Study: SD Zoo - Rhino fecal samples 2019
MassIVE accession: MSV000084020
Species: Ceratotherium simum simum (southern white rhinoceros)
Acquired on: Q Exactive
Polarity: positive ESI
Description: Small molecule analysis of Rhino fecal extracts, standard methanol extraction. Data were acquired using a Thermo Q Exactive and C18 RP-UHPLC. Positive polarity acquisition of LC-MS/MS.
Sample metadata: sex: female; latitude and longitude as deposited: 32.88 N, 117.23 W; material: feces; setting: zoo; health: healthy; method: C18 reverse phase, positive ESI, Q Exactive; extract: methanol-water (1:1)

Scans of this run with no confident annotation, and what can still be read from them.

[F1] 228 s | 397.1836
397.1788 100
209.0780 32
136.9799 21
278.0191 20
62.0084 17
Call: Composition C18H30NaO8+; not identified further. A better scan would help confirm this.

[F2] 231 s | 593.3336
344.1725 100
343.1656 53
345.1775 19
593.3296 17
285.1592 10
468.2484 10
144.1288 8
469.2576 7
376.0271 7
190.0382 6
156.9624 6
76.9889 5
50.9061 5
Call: Likely formula C33H44N4O6 ([M+H]+, ion C33H45N4O6+).
Peak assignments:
  m/z 593.3296 C33H45N4O6+ precursor
  m/z 468.2484 C26H34N3O5+ (C7H11NO lost)
  m/z 344.1725 C19H24N2O4+•
  m/z 343.1656 C19H23N2O4+
  m/z 285.1592 C17H21N2O2+
Possible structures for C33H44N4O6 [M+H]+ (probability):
  CCC1=C(C)C(Cc2[nH]c(C=C3N=C(CC4NC(=O)C(C)C4CC)C(C)=C3CCC(=O)O)c(CCC(=O)O)c2C)NC1=O (in silico) 16%
  not listed 84%

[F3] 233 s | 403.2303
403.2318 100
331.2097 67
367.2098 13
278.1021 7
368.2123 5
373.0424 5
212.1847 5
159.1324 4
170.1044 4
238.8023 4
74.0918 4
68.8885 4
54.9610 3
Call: Likely formula C18H36O8 ([M+Na]+, ion C18H36NaO8+). A better scan would help confirm this.
Peak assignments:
  m/z 403.2318 C18H36NaO8+ precursor
  m/z 331.2097 C15H32NaO6+ (C3H4O2 lost)
Possible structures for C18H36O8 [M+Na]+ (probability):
  CC(O)COC(C)COC(C)COC(C)COC(C)COCCC(=O)O 23%
  CCC(C)COCCOCCOCCOCCOCCOCCC(=O)O 9%
  not listed 68%

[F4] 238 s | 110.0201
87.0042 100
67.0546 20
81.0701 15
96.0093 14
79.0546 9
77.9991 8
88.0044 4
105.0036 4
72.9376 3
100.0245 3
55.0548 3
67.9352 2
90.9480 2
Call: No annotation.

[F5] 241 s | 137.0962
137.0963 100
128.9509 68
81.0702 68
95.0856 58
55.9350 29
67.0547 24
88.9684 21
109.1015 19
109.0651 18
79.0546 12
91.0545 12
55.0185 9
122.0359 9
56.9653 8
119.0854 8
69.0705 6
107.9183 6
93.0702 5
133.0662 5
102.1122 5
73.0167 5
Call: Composition C9H13O+; not identified further.
Peak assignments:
  m/z 137.0963 C9H13O+ precursor
  m/z 119.0854 C9H11+ (H2O lost)
  m/z 109.1015 C8H13+ (CO lost)
  m/z 109.0651 C7H9O+ (C2H4 lost)
  m/z 95.0856 C7H11+ (C2H2O lost)
  m/z 93.0702 C7H9+ (C2H4O lost)
  m/z 91.0545 C7H7+ (C2H6O lost)
  m/z 81.0702 C6H9+ (C3H4O lost)
  m/z 79.0546 C6H7+ (C3H6O lost)
  m/z 69.0705 C5H9+ (C4H4O lost)
  m/z 67.0547 C5H7+ (C4H6O lost)
  m/z 55.0185 C3H3O+ (C6H10 lost)

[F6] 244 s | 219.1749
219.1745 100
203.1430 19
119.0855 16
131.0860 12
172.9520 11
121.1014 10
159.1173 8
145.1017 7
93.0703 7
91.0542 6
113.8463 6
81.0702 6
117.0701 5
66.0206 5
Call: Tentative composition C15H23O+.
Peak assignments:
  m/z 219.1745 C15H23O+ precursor
  m/z 203.1430 C14H19O+ (CH4 lost)
  m/z 159.1173 C12H15+ (C3H8O lost)
  m/z 145.1017 C11H13+ (C4H10O lost)
  m/z 131.0860 C10H11+ (C5H12O lost)
  m/z 121.1014 C9H13+ (C6H10O lost)
  m/z 119.0855 C9H11+ (C6H12O lost)
  m/z 117.0701 C9H9+ (C6H14O lost)
  m/z 93.0703 C7H9+ (C8H14O lost)
  m/z 91.0542 C7H7+ (C8H16O lost)
  m/z 81.0702 C6H9+ (C9H14O lost)

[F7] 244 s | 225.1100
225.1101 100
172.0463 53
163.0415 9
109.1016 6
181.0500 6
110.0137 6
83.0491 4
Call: Tentative composition C10H18NaO4+. This ion alone may not settle the call.

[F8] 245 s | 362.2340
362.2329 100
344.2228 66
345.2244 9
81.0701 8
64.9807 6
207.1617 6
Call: Composition C21H32NO4+; not identified further. A better scan would help confirm this.
Peak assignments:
  m/z 362.2329 C21H32NO4+ precursor
  m/z 344.2228 C21H30NO3+ (H2O lost)
  m/z 81.0701 C6H9+

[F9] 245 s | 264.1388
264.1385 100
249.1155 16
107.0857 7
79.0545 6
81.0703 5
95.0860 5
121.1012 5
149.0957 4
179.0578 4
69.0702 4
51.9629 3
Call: Likely formula C18H17NO ([M+H]+, ion C18H18NO+). A better scan would help confirm this.
Peak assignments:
  m/z 264.1385 C18H18NO+ precursor
  m/z 249.1155 C17H15NO+•
  m/z 149.0957 C10H13O+ (C8H5N lost)
  m/z 121.1012 C9H13+ (C9H5NO lost)
  m/z 107.0857 C8H11+ (C10H7NO lost)
  m/z 95.0860 C7H11+ (C11H7NO lost)
  m/z 81.0703 C6H9+ (C12H9NO lost)
  m/z 79.0545 C6H7+ (C12H11NO lost)
  m/z 69.0702 C5H9+ (C13H9NO lost)

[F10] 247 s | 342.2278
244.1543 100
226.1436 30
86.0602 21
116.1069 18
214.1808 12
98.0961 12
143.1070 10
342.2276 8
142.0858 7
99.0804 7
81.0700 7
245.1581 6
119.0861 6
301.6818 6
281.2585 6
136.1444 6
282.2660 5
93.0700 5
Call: Tentative composition C18H32NO5+.
Peak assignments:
  m/z 342.2276 C18H32NO5+ precursor
  m/z 244.1543 C12H22NO4+ (C6H10O lost)
  m/z 226.1436 C12H20NO3+ (C6H12O2 lost)
  m/z 214.1808 C12H24NO2+ (C6H8O3 lost)
  m/z 143.1070 C8H15O2+ (C10H17NO3 lost)
  m/z 142.0858 C7H12NO2+
  m/z 119.0861 C9H11+
  m/z 116.1069 C6H14NO+
  m/z 99.0804 C6H11O+
  m/z 98.0961 C6H12N+
  m/z 93.0700 C7H9+
  m/z 86.0602 C4H8NO+
  m/z 81.0700 C6H9+

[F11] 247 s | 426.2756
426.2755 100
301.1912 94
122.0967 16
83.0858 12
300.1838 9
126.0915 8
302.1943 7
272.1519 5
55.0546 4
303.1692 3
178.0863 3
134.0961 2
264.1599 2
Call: Tentative composition C25H36N3O3+.
Peak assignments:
  m/z 426.2755 C25H36N3O3+ precursor
  m/z 301.1912 C18H25N2O2+ (C7H11NO lost)
  m/z 126.0915 C7H12NO+
  m/z 122.0967 C8H12N+
  m/z 83.0858 C6H11+

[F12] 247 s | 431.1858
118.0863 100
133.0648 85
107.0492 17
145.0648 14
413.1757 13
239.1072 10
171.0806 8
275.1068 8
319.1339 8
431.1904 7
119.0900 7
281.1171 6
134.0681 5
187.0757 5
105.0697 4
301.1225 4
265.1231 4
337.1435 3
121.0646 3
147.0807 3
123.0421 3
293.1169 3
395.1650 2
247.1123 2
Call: Composition C27H27O5+; not identified further. A better scan would help confirm this.
Peak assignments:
  m/z 431.1904 C27H27O5+ precursor
  m/z 413.1757 C27H25O4+ (H2O lost)
  m/z 319.1339 C21H19O3+ (C6H8O2 lost)
  m/z 301.1225 C21H17O2+ (C6H10O3 lost)
  m/z 281.1171 C18H17O3+ (C9H10O2 lost)
  m/z 275.1068 C19H15O2+ (C8H12O3 lost)
  m/z 265.1231 C18H17O2+ (C9H10O3 lost)
  m/z 239.1072 C16H15O2+ (C11H12O3 lost)
  m/z 187.0757 C12H11O2+
  m/z 171.0806 C12H11O+
  m/z 145.0648 C10H9O+
  m/z 133.0648 C9H9O+
  m/z 107.0492 C7H7O+
  m/z 105.0697 C8H9+

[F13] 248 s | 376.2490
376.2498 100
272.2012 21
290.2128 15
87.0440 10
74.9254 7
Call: Tentative composition C22H34NO4+.
Peak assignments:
  m/z 376.2498 C22H34NO4+ precursor
  m/z 272.2012 C18H26NO+ (C4H8O3 lost)
  m/z 87.0440 C4H7O2+

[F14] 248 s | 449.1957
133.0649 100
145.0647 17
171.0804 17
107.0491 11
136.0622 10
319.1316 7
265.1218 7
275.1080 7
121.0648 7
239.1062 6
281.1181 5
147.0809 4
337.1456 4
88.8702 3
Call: Likely formula C27H28O6 ([M+H]+, ion C27H29O6+).
Peak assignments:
  m/z 281.1181 C18H17O3+ (C9H12O3 lost)
  m/z 265.1218 C18H17O2+ (C9H12O4 lost)
  m/z 239.1062 C16H15O2+
  m/z 171.0804 C12H11O+
  m/z 147.0809 C10H11O+
  m/z 145.0647 C10H9O+
  m/z 133.0649 C9H9O+
  m/z 121.0648 C8H9O+
  m/z 107.0491 C7H7O+

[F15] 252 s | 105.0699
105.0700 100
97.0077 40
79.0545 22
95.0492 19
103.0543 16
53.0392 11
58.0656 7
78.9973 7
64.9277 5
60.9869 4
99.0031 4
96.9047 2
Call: Composition C8H9+; not identified further.

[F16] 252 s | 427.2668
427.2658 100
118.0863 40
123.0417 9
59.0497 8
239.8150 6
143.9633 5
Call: Small ions: 118.0863 C5H12NO2+, 59.0497 C3H7O+.
